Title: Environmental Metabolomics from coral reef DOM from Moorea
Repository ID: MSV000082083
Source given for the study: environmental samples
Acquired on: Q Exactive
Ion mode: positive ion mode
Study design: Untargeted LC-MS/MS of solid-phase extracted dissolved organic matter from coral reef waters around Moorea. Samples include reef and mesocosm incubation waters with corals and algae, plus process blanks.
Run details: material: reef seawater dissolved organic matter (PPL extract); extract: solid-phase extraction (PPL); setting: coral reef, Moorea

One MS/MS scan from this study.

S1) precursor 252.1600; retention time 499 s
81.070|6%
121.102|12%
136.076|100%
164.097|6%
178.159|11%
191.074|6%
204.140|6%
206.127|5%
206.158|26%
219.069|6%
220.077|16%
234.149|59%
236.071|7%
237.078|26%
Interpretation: Tentative composition C14H22NO3+.
Peak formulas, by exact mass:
  81.070 C6H9+
  121.102 C9H13+
  136.076 C8H10NO+
  178.159 C12H20N+ loss of C2H2O3
  234.149 C14H20NO2+ loss of H2O
